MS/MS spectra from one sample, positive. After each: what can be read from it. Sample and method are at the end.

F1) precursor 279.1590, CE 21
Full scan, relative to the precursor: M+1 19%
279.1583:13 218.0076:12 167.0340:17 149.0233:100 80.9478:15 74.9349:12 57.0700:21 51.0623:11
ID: [M+H]+ of C16H22O4; best candidate, uncertain: MEHP, CCCCC(CC)COC(=O)c1ccccc1C(=O)O. Estimated probability 0.64. It comes off at 26.1 min.
Peak assignments: m/z 57.0700 C4H9+; m/z 149.0233 C8H5O3+; m/z 167.0340 C8H7O4+; m/z 279.1583 C16H23O4+ precursor
Chance of each structure for C16H22O4 [M+H]+: 0.64 MEHP, CCCCC(CC)COC(=O)c1ccccc1C(=O)O; 0.04 Octyl hydrogen phthalate, CCCCCCCCOC(=O)c1ccccc1C(=O)O; 0.32 something else

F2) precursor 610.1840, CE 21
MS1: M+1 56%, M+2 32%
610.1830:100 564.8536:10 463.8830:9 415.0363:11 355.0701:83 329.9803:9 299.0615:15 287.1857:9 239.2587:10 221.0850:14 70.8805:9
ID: Likely siloxane background ion. A better scan would help confirm this. Estimated probability 0.93. It comes off at 26.1 min.

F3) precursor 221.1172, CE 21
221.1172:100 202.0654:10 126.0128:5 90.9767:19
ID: Best ion formula, uncertain: C13H17O3+. It comes off at 26.1 min.

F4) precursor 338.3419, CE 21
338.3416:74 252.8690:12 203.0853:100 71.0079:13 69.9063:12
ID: Best ion formula, uncertain: C22H44NO+. A better scan would help confirm this. Much of the strong signal is not assigned to this ion. It comes off at 26.1 min.

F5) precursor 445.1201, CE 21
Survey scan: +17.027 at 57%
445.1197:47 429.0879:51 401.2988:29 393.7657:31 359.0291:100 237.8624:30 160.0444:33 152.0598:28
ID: Likely siloxane background ion. A better scan would help confirm this. Estimated probability 0.93. It comes off at 26.1 min.

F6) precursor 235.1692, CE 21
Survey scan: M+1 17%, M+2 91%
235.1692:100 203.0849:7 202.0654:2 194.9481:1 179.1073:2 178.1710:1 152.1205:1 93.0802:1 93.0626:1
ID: Best ion formula, uncertain: C15H23O2+. A better scan would help confirm this. It comes off at 26.1 min.

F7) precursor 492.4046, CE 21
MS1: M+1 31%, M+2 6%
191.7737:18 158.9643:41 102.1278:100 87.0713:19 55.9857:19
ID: Best ion formula, uncertain: C30H54NO4+. Estimated probability 0.53. It comes off at 26.1 min.
Peak assignments: m/z 102.1278 C6H16N+

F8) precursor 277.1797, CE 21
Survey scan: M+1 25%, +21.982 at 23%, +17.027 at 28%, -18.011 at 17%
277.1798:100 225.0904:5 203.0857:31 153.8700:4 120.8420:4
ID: Best ion formula, uncertain: C17H25O3+. It comes off at 26.1 min.

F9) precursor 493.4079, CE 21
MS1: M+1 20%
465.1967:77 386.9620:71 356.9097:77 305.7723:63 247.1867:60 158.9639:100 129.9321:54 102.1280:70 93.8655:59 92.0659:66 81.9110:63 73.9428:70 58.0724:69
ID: Best ion formula, uncertain: C30H54NO4+. What was isolated is the M+1 isotope of that ion. It comes off at 26.1 min.

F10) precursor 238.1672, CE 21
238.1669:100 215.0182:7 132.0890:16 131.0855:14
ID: The ion is C18H21+. What was isolated is the M+1 isotope of that ion. It comes off at 26.1 min.

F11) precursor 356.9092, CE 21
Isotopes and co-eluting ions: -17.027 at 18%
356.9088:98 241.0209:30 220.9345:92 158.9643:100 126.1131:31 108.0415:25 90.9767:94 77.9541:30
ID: Likely inorganic or metal-containing ion. Estimated probability 0.80. It comes off at 26.1 min.

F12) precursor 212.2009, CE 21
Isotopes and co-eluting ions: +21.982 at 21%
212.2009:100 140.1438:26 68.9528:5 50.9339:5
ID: C13H26NO+; most likely C13H25NO as [M+H]+. No structure assigned. Estimated probability 0.83. It comes off at 26.1 min.
Peak assignments: m/z 140.1438 C9H18N+ (loss of C4H8O); m/z 212.2009 C13H26NO+ precursor

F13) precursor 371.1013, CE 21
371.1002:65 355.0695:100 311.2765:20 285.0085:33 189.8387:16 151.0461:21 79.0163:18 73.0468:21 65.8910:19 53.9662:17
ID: Likely siloxane background ion. A better scan would help confirm this. Estimated probability 0.93. It comes off at 26.1 min.

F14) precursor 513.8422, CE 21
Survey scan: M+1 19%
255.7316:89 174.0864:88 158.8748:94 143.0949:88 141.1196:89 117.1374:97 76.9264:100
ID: Likely inorganic or metal-containing ion. A better scan would help confirm this. Estimated probability 0.78. It comes off at 26.1 min.

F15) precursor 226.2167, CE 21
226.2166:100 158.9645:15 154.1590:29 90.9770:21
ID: Best ion formula, uncertain: C14H28NO+. The spectrum may be mixed. It comes off at 26.1 min.

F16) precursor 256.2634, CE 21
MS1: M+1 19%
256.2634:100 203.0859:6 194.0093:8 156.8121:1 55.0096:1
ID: Best ion formula, uncertain: C16H34NO+. It comes off at 26.2 min.

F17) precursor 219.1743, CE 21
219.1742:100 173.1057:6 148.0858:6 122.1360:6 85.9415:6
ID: Best ion formula, uncertain: C15H23O+. It comes off at 26.2 min.

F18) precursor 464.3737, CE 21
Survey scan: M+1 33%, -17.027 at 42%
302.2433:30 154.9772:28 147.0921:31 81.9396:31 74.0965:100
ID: Best ion formula, uncertain: C28H50NO4+. A better scan would help confirm this. It comes off at 26.2 min.

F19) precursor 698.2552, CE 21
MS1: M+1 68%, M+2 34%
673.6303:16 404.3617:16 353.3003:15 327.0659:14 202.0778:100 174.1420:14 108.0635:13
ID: Likely siloxane background ion. A better scan would help confirm this. Estimated probability 0.93. It comes off at 26.2 min.

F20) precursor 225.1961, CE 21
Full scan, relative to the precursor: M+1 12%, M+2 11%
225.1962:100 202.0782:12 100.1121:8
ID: The ion is C13H25N2O+. A better scan would help confirm this. It comes off at 26.2 min.

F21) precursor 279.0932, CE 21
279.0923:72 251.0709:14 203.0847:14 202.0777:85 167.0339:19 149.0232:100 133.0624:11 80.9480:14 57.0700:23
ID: Best ion formula, uncertain: C18H16OP+. This spectrum alone may not be enough to confirm it. The spectrum may be mixed. It comes off at 26.2 min.

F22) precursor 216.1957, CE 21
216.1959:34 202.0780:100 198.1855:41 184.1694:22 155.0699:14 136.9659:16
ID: Best ion formula, uncertain: C12H26NO2+. Much of the strong signal is not assigned to this ion. It comes off at 26.2 min.

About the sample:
Organism: Homo sapiens; human cytomegalovirus
Acquired on: Thermo Orbitrap Exploris 240
Method: positive mode, reversed phase C18
Time: 72 hours post infection
Material: cultured primary fibroblast cells
Treatment: HCMV infection with vehicle (water)
Strain: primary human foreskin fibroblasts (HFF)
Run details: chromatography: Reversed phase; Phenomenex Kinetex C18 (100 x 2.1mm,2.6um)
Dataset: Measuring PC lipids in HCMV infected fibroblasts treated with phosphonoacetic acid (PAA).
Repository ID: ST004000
